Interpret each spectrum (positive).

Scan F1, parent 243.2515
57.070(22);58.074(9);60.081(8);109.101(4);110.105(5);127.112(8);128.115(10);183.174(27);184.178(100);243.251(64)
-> Best ion formula, uncertain: C15H32NO+. What was isolated is the M+1 isotope of that ion. It comes off at 4.2 min.

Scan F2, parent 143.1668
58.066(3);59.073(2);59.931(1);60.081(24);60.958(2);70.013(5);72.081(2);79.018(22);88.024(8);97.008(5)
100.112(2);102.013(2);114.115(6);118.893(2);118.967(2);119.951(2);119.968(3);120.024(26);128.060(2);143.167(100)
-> Low-mass fragments fit 100.112 C6H14N+, 72.081 C4H10N+. It comes off at 4.4 min.

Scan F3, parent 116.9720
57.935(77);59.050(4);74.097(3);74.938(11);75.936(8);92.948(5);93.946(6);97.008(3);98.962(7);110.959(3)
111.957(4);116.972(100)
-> Likely inorganic or metal-containing ion. It comes off at 4.7 min.

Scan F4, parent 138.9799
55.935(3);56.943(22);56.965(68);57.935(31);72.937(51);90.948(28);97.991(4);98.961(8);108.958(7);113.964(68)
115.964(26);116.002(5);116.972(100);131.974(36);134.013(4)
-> Likely inorganic or metal-containing ion. It comes off at 4.9 min.

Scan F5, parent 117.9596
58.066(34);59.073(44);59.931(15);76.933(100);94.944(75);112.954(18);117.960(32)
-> Likely inorganic or metal-containing ion. It comes off at 4.9 min.

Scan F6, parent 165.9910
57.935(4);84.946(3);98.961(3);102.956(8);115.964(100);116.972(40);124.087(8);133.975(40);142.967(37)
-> Likely inorganic or metal-containing ion. It comes off at 5.0 min.

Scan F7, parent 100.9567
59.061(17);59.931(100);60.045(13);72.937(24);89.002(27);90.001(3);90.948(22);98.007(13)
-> Likely inorganic or metal-containing ion. It comes off at 5.0 min.

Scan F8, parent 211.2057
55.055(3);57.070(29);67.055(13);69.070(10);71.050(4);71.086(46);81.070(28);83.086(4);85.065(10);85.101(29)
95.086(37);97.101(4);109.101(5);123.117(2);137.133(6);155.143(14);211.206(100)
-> Tentatively Myristic acid, CCCCCCCCCCCCCC(=O)O or a related isomer (C14H28O2, [M+H-H2O]+). Class: Fatty Acyls. It comes off at 5.1 min.
Chance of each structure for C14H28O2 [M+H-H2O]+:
  Myristic acid, CCCCCCCCCCCCCC(=O)O (33%)
  2-hydroxytetradecan-5-one, CCCCCCCCCC(=O)CCC(C)O (8%)
  1-hydroxytetradecan-4-one, CCCCCCCCCCC(=O)CCCO (5%)
  not listed (54%)
Peaks:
  55.055 C4H7+
  57.070 C4H9+
  67.055 C5H7+
  69.070 C5H9+
  71.050 C4H7O+
  71.086 C5H11+
  81.070 C6H9+
  83.086 C6H11+
  85.065 C5H9O+
  85.101 C6H13+
  95.086 C7H11+
  97.101 C7H13+
  109.101 C8H13+
  123.117 C9H15+
  137.133 C10H17+
  155.143 C10H19O+
  211.206 C14H27O+ (precursor)

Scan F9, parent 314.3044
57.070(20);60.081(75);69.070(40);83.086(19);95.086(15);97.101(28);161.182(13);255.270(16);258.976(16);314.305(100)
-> Low-mass fragments fit 97.101 C7H13+, 95.086 C7H11+, 83.086 C6H11+, 69.070 C5H9+. It comes off at 5.3 min.

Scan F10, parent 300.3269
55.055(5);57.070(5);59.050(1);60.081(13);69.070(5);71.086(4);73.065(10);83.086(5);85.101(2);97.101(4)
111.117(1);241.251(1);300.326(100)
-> Likely formula C19H42NO ([M]+, ion C19H42NO+). It comes off at 5.3 min.
Peaks:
  55.055 C4H7+
  57.070 C4H9+
  59.050 C3H7O+
  60.081 C3H10N+
  69.070 C5H9+
  71.086 C5H11+
  73.065 C4H9O+
  83.086 C6H11+
  85.101 C6H13+
  97.101 C7H13+
  111.117 C8H15+
  300.326 C19H42NO+ (precursor)

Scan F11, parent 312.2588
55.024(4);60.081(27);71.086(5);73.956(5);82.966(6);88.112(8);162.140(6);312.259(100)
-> Low-mass fragments fit 88.112 C5H14N+, 71.086 C5H11+. It comes off at 7.4 min.

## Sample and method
Source given for the study: environmental samples
Instrument: Q Exactive
Study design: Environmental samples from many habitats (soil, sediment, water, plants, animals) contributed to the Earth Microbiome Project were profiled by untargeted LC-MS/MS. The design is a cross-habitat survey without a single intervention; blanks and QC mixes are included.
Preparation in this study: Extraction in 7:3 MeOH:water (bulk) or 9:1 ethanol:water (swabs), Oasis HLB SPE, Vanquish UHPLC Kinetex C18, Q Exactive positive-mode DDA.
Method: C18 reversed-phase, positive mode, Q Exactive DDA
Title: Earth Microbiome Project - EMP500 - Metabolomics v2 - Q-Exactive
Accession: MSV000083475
